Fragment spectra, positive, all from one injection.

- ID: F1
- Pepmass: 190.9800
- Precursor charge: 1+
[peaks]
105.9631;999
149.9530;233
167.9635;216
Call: Likely inorganic or metal-containing ion. Estimated probability 0.80. RT = 0.6 min

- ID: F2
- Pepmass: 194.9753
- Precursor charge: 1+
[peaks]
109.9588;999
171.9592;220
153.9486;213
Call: Likely inorganic or metal-containing ion. Estimated probability 0.80. RT = 0.6 min

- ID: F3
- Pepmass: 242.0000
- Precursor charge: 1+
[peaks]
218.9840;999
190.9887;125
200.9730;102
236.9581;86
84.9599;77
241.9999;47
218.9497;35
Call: Likely inorganic or metal-containing ion. Estimated probability 0.80. RT = 0.6 min

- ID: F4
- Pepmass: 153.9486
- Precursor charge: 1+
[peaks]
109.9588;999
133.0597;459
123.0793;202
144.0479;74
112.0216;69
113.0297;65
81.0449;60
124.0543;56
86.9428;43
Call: Precursor loses CO2 to 109.9588. RT = 0.6 min

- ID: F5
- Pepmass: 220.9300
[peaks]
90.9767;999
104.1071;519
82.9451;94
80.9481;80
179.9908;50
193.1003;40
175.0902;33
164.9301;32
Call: Likely inorganic or metal-containing ion. This scan alone may not settle the call. Estimated probability 0.78. RT = 0.6 min

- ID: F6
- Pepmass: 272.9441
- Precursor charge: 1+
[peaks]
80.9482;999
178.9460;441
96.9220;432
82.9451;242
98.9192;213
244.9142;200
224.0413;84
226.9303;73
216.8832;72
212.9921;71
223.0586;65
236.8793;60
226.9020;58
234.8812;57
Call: Likely inorganic or metal-containing ion. Estimated probability 0.65. RT = 0.6 min

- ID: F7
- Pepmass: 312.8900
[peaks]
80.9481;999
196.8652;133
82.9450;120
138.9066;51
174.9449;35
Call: Likely inorganic or metal-containing ion. Estimated probability 0.65. RT = 0.6 min

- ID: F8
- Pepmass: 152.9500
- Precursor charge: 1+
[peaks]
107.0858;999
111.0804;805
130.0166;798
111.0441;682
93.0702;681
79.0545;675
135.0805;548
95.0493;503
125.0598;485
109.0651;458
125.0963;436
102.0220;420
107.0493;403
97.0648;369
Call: No annotation. RT = 0.6 min

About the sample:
Organism: Pseudo-nitzschia galaxiae
Mass spectrometer: Q-Exactive
Study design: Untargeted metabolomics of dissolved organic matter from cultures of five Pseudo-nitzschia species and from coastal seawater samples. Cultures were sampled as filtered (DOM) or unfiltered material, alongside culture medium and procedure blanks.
Material: culture dissolved organic matter
Extract: unfiltered
Study: Pseudonitzschia Metabolomes
Keywords: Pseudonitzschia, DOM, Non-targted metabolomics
